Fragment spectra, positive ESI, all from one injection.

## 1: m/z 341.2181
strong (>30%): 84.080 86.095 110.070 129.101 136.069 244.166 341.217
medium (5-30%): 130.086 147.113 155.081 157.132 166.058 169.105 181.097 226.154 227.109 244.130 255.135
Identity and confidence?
The ion is C16H29N4O4+. This scan alone may not settle the call. Retention time: 1.0 min.

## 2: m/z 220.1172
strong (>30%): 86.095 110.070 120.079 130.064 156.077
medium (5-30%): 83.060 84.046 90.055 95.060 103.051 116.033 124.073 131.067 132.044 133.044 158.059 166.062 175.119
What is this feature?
The ion is C9H18NO5+. This scan alone may not settle the call. Retention time: 1.3 min.

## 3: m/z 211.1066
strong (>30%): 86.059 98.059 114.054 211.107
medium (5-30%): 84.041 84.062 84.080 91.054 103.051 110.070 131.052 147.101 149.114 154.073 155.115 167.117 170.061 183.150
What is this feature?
The ion is C10H15N2O3+. This scan alone may not settle the call. Retention time: 1.1 min.

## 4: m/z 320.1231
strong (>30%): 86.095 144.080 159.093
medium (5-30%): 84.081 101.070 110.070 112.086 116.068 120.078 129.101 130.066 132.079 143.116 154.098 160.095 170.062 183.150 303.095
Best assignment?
The ion is C15H18N3O5+. This scan alone may not settle the call. Retention time: 1.6 min.

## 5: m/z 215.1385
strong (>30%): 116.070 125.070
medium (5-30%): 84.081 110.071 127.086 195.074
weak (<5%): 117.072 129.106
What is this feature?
C10H19N2O3+; most likely C10H18N2O3 as [M+H]+. No structure assigned. This scan alone may not settle the call. Retention time: 1.0 min.
Fragment ions: 127.086 = C6H11N2O+ (C4H8O2 lost); 125.070 = C6H9N2O+ (C4H10O2 lost); 116.070 = C5H10NO2+ (C5H9NO lost); 84.081 = C5H10N+

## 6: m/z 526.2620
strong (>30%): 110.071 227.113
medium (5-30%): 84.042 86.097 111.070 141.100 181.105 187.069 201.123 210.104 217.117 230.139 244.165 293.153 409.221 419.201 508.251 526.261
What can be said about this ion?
Best ion formula, uncertain: C22H36N7O8+. Retention time: 1.4 min.
Possible structures for C22H35N7O8 [M+H]+ (probability): CC(C)CC(NC(=O)CNC(=O)C(N)CCC(=O)O)C(=O)NC(Cc1cnc[nH]1)C(=O)NC(C)C(=O)O 0.09; CCC(C)C(NC(=O)C(C)NC(=O)C(Cc1cnc[nH]1)NC(=O)CN)C(=O)NC(CCC(=O)O)C(=O)O 0.03; something else 0.88
Fragment ions: 526.261 = C22H36N7O8+ (precursor); 508.251 = C22H34N7O7+ (H2O lost); 244.165 = C11H22N3O3+; 230.139 = C11H20NO4+; 201.123 = C9H17N2O3+; 187.069 = C5H9N5O3+•; 110.071 = C5H8N3+; 86.097 = C5H12N+

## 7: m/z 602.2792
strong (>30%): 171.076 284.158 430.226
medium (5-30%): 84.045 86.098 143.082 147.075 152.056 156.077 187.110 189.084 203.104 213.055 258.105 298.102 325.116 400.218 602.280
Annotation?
C24H40N7O11+; most likely C24H39N7O11 as [M+H]+. No structure assigned. Class: Carboxylic acids and derivatives. This scan alone may not settle the call. Retention time: 1.5 min.
Fragment ions: 602.280 = C24H40N7O11+ (precursor); 298.102 = C12H16N3O6+; 258.105 = C5H16N5O7+; 213.055 = C13H9O3+; 203.104 = C9H11N6+; 187.110 = C11H13N3+•; 171.076 = C7H11N2O3+; 156.077 = C6H10N3O2+; 143.082 = C6H11N2O2+; 84.045 = C4H6NO+

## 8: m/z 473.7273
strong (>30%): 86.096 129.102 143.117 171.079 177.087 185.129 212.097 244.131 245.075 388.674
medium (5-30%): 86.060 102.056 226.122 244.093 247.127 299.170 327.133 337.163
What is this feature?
Low-mass fragments fit 102.056 C4H8NO2+, 86.096 C5H12N+, 86.060 C4H8NO+. Commonly read as 86.096 (leucine or isoleucine immonium), though other structures fit. No formula scored well. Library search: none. Retention time: 1.3 min.

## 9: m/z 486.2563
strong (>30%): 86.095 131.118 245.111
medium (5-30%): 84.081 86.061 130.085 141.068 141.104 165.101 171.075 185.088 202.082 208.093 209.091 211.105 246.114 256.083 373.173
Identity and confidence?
Best ion formula, uncertain: C21H36N5O8+. This scan alone may not settle the call. Retention time: 1.6 min.
Fragment ions: 245.111 = C8H15N5O4+•; 208.093 = C6H14N3O5+; 202.082 = C7H12N3O4+; 171.075 = C5H9N5O2+•; 165.101 = C7H11N5+•; 131.118 = C6H15N2O+; 130.085 = C6H12NO2+; 86.061 = C4H8NO+; 84.081 = C5H10N+

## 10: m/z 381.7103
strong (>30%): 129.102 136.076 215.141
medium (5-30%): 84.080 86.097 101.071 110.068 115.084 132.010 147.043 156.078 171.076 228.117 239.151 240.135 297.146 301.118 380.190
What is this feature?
Low-mass fragments fit 171.076 C7H11N2O3+, 136.076 C8H10NO+, 101.071 C4H9N2O+, 86.097 C5H12N+, 84.080 C5H10N+. Commonly read as 136.076 (tyrosine immonium), though other structures fit. No formula scored well. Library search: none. Retention time: 1.5 min.

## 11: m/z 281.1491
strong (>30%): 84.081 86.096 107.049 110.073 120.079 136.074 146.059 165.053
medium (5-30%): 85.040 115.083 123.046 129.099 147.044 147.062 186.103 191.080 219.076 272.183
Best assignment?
C14H21N2O4+; most likely C14H20N2O4 as [M+H]+. No structure assigned. This scan alone may not settle the call. Retention time: 1.3 min.
Possible structures for C14H20N2O4 [M+H]+ (probability): 2-(5-aminopentanoylamino)-3-(4-hydroxyphenyl)propanoic acid, NCCCCC(=O)NC(Cc1ccc(O)cc1)C(=O)O 0.06; CC(C)(N)CC(=O)NC(Cc1ccc(O)cc1)C(=O)O 0.06; 2-(4-aminopentanoylamino)-3-(4-hydroxyphenyl)propanoic acid, CC(N)CCC(=O)NC(Cc1ccc(O)cc1)C(=O)O 0.05; CC(C)(CN)C(=O)NC(Cc1ccc(O)cc1)C(=O)O 0.03; 2-(3-aminopentanoylamino)-3-(4-hydroxyphenyl)propanoic acid, CCC(N)CC(=O)NC(Cc1ccc(O)cc1)C(=O)O 0.03; something else 0.77
Fragment ions: 219.076 = C11H11N2O3+ (C3H10O lost); 186.103 = C13H14O+•; 147.044 = C9H7O2+; 107.049 = C7H7O+; 86.096 = C5H12N+; 85.040 = C3H5N2O+; 84.081 = C5H10N+

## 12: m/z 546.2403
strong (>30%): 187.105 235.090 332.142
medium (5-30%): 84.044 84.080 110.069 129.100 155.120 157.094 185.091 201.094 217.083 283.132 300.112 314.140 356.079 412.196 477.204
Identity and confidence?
Best ion formula, uncertain: C22H36N5O11+. Retention time: 1.5 min.
Fragment ions: 477.204 = C18H31N5O10+•; 300.112 = C19H14N3O+; 283.132 = C18H19O3+; 217.083 = C8H13N2O5+; 185.091 = C6H11N5O2+•; 84.080 = C5H10N+; 84.044 = C4H6NO+

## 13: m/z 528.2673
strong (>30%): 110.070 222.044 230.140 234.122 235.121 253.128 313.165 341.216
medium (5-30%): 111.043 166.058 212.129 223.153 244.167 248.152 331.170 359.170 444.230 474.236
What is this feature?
C23H38N5O9+; most likely C23H37N5O9 as [M+H]+. No structure assigned. This scan alone may not settle the call. Retention time: 1.1 min.
Possible structures for C23H37N5O9 [M+H]+ (probability): CC(C)CC(NCC(=O)C(O)C(O)C(O)CO)C(=O)NC(Cc1cnc[nH]1)C(=O)N1CCCC1C(=O)O (in silico) 0.12; something else 0.88
Fragment ions: 474.236 = C23H32N5O6+ (3 H2O lost); 359.170 = C17H27O8+; 313.165 = C16H25O6+; 248.152 = C12H18N5O+; 235.121 = C13H17NO3+•; 234.122 = C12H16N3O2+; 230.140 = C12H16N5+; 223.153 = C10H23O5+; 212.129 = C11H18NO3+; 111.043 = C4H5N3O+•

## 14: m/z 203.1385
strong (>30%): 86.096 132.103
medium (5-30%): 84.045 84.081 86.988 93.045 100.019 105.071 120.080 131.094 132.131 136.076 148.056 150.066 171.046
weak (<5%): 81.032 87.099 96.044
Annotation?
C9H19N2O3+; most likely C9H18N2O3 as [M+H]+. No structure assigned. Class: Carboxylic acids and derivatives. Retention time: 1.2 min.
Possible structures for C9H18N2O3 [M+H]+ (probability): Ala-Leu, CC(C)CC(NC(=O)C(C)N)C(=O)O 0.26; Ala-Ile, CCC(C)C(NC(=O)C(C)N)C(=O)O 0.22; Leu-ala, CC(C)CC(N)C(=O)NC(C)C(=O)O 0.04; something else 0.48
Fragment ions: 136.076 = C8H10NO+ (CH9NO2 lost); 132.103 = C6H14NO2+ (C3H5NO lost); 120.080 = C8H10N+ (CH9NO3 lost); 96.044 = C5H6NO+; 93.045 = C5H5N2+; 86.096 = C5H12N+; 84.081 = C5H10N+; 84.045 = C4H6NO+

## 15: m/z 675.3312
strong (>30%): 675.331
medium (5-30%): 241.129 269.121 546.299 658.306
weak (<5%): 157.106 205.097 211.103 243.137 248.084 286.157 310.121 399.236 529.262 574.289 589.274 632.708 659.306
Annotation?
C27H47N8O12+; most likely C27H46N8O12 as [M+H]+. No structure assigned. This scan alone may not settle the call. Retention time: 1.3 min.
Possible structures for C27H46N8O12 [M+H]+ (probability): CC(C)CC(NC(=O)C(CCC(=O)O)NC(=O)C(N)CCCN=C(N)N)C(=O)NC(CCC(=O)O)C(=O)NC(CCC(=O)O)C(=O)O 0.12; CCC(C)C(NC(=O)C(CCC(=O)O)NC(=O)C(N)CCCNC(=N)N)C(=O)NC(CCC(=O)O)C(=O)NC(CCC(=O)O)C(=O)O (in silico) 0.03; something else 0.85
Fragment ions: 675.331 = C27H47N8O12+ (precursor); 658.306 = C27H44N7O12+ (NH3 lost); 286.157 = C18H22O3+•; 269.121 = C6H17N6O6+; 243.137 = C16H19O2+; 211.103 = C5H15N4O5+; 205.097 = C11H13N2O2+

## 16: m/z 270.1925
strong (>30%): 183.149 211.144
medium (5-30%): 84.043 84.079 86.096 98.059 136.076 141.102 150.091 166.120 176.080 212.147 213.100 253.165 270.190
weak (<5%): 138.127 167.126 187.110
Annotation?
Tentatively cyclo(L-Leu-Arg), CC(C)CC1NC(=O)C(CCCNC(=N)N)NC1=O or a related isomer (C12H23N5O2, [M+H]+). Class: Carboxylic acids and derivatives. Retention time: 1.6 min.
Possible structures for C12H23N5O2 [M+H]+ (probability): cyclo(L-Leu-Arg), CC(C)CC1NC(=O)C(CCCNC(=N)N)NC1=O 0.44; CCC(C)C1NC(=O)C(CCCNC(=N)N)NC1=O (in silico) 0.07; something else 0.49
Fragment ions: 270.190 = C12H24N5O2+ (precursor); 253.165 = C12H21N4O2+ (NH3 lost); 211.144 = C11H19N2O2+ (CH5N3 lost); 183.149 = C10H19N2O+ (C2H5N3O lost); 166.120 = C8H14N4+•; 150.091 = C9H12NO+; 141.102 = C7H13N2O+; 138.127 = C9H16N+; 136.076 = C8H10NO+; 86.096 = C5H12N+

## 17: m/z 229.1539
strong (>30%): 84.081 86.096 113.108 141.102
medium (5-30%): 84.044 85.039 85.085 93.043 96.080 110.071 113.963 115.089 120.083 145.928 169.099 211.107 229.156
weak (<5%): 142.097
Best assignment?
C11H21N2O3+; most likely C11H20N2O3 as [M+H]+. No structure assigned. Retention time: 1.6 min.
Fragment ions: 229.156 = C11H21N2O3+ (precursor); 141.102 = C7H13N2O+ (C4H8O2 lost); 113.108 = C6H13N2+; 96.080 = C6H10N+; 86.096 = C5H12N+; 85.039 = C3H5N2O+; 84.081 = C5H10N+; 84.044 = C4H6NO+

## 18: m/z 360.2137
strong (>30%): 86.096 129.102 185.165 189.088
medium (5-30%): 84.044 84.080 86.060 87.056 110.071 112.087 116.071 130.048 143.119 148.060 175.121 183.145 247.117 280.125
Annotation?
C16H30N3O6+; most likely C16H29N3O6 as [M+H]+. No structure assigned. Retention time: 1.4 min.
Possible structures for C16H29N3O6 [M+H]+ (probability): Leu-Asp-Leu, CC(C)CC(N)C(=O)NC(CC(=O)O)C(=O)NC(CC(C)C)C(=O)O 0.13; Leu-Val-Glu, CC(C)CC(N)C(=O)NC(C(=O)NC(CCC(=O)O)C(=O)O)C(C)C 0.11; Ile-Val-Glu, CCC(C)C(N)C(=O)NC(C(=O)NC(CCC(=O)O)C(=O)O)C(C)C 0.10; Val-Ile-Glu, CCC(C)C(NC(=O)C(N)C(C)C)C(=O)NC(CCC(=O)O)C(=O)O 0.06; CCCC(NC(=O)C(N)CC(C)C)C(=O)NC(CCC(=O)O)C(=O)O (in silico) 0.04; something else 0.56
Fragment ions: 247.117 = C11H19O6+; 185.165 = C10H21N2O+; 148.060 = C5H10NO4+; 143.119 = C7H15N2O+; 116.071 = C5H10NO2+; 112.087 = C5H10N3+; 110.071 = C5H8N3+; 87.056 = C3H7N2O+; 86.096 = C5H12N+; 86.060 = C4H8NO+; 84.080 = C5H10N+; 84.044 = C4H6NO+

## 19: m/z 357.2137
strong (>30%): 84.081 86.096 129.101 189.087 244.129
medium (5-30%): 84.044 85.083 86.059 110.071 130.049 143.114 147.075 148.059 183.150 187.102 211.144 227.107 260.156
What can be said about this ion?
C16H29N4O5+; most likely C16H28N4O5 as [M+H]+. No structure assigned. Retention time: 1.4 min.
Possible structures for C16H28N4O5 [M+H]+ (probability): Leu-Pro-Gln, CC(C)CC(N)C(=O)N1CCCC1C(=O)NC(CCC(N)=O)C(=O)O 0.18; Ile-Pro-Gln, CCC(C)C(N)C(=O)N1CCCC1C(=O)NC(CCC(N)=O)C(=O)O 0.15; something else 0.67
Fragment ions: 244.129 = C10H18N3O4+; 211.144 = C11H19N2O2+; 189.087 = C7H13N2O4+; 183.150 = C10H19N2O+; 130.049 = C5H8NO3+; 110.071 = C5H8N3+; 86.096 = C5H12N+; 86.059 = C4H8NO+; 84.081 = C5H10N+; 84.044 = C4H6NO+

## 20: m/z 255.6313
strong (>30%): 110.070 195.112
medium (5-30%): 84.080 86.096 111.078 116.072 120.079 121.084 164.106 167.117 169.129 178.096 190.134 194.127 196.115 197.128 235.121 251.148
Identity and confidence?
No formula scored well. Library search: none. Retention time: 1.1 min.

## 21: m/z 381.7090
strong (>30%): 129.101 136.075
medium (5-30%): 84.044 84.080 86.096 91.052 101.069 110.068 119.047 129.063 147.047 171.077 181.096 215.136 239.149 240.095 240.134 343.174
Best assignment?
Low-mass fragments fit 86.096 C5H12N+, 84.080 C5H10N+, 84.044 C4H6NO+. Commonly read as 84.080 (lysine or pipecolate immonium), though other structures fit. No formula scored well. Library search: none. Retention time: 1.6 min.

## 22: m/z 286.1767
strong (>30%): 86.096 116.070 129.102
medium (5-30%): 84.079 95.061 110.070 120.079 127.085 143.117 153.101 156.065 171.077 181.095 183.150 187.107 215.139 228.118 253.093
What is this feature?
C13H24N3O4+; most likely C13H23N3O4 as [M+H]+. No structure assigned. Class: Carboxylic acids and derivatives. Retention time: 1.1 min.
Possible structures for C13H23N3O4 [M+H]+ (probability): CC(C)CC(N)C(=O)NCC(=O)N1CCCC1C(=O)O 0.15; Gly-Leu-Pro, CC(C)CC(NC(=O)CN)C(=O)N1CCCC1C(=O)O 0.11; Ile-Gly-Pro, CCC(C)C(N)C(=O)NCC(=O)N1CCCC1C(=O)O 0.11; Gly-Ile-Pro, CCC(C)C(NC(=O)CN)C(=O)N1CCCC1C(=O)O 0.07; Val-Ala-Pro, CC(NC(=O)C(N)C(C)C)C(=O)N1CCCC1C(=O)O 0.05; something else 0.51
Fragment ions: 215.139 = C10H19N2O3+ (C3H5NO lost); 187.107 = C8H15N2O3+ (C5H9NO lost); 183.150 = C10H19N2O+; 171.077 = C7H11N2O3+; 156.065 = C7H10NO3+; 143.117 = C7H15N2O+; 116.070 = C5H10NO2+; 95.061 = C5H7N2+; 86.096 = C5H12N+

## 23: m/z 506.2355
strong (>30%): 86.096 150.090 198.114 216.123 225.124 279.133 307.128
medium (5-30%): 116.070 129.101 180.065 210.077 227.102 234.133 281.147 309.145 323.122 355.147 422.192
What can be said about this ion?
C21H36N3O11+; most likely C21H35N3O11 as [M+H]+. No structure assigned. Retention time: 1.3 min.
Possible structures for C21H35N3O11 [M+H]+ (probability): CC(C)C(NCC(=O)C(O)C(O)C(O)CO)C(=O)NC(CCC(=O)O)C(=O)N1CCCC1C(=O)O (in silico) 0.13; something else 0.87
Fragment ions: 422.192 = C20H28N3O7+ (CH8O4 lost); 309.145 = C15H21N2O5+; 279.133 = C14H19N2O4+; 234.133 = C10H20NO5+; 227.102 = C10H15N2O4+; 225.124 = C11H17N2O3+; 216.123 = C10H18NO4+; 210.077 = C10H12NO4+; 198.114 = C13H14N2+•; 180.065 = C9H10NO3+; 116.070 = C5H10NO2+; 86.096 = C5H12N+

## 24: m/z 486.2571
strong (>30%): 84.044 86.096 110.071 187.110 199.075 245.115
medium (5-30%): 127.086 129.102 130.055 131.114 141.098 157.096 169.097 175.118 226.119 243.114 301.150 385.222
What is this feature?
Best ion formula, uncertain: C21H36N5O8+. This scan alone may not settle the call. Retention time: 1.5 min.
Fragment ions: 301.150 = C12H21N4O5+; 245.115 = C13H15N3O2+•; 226.119 = C10H16N3O3+; 199.075 = C13H11O2+; 187.110 = C11H13N3+•; 169.097 = C8H13N2O2+; 127.086 = C6H11N2O+; 110.071 = C5H8N3+; 86.096 = C5H12N+; 84.044 = C4H6NO+

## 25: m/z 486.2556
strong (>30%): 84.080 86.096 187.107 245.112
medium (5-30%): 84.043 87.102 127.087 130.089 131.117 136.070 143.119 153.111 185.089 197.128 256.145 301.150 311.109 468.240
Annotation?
Best ion formula, uncertain: C21H36N5O8+. This scan alone may not settle the call. Retention time: 1.5 min.
Fragment ions: 311.109 = C13H17N3O6+•; 301.150 = C12H21N4O5+; 256.145 = C15H18N3O+; 245.112 = C10H17N2O5+; 197.128 = C10H17N2O2+; 187.107 = C8H15N2O3+; 127.087 = C6H11N2O+; 86.096 = C5H12N+; 84.080 = C5H10N+

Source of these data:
Organism: Cutibacterium acnes
MS platform: maXis
Run details: extract: methanol; strain: Propionibacterium acnes HL053PA1; material: bacterial culture; medium: reinforced clostridial medium with bile salts; time: 72 h anaerobic incubation; method: polar C18 reverse phase, positive ESI, maXis Q-ToF
Title: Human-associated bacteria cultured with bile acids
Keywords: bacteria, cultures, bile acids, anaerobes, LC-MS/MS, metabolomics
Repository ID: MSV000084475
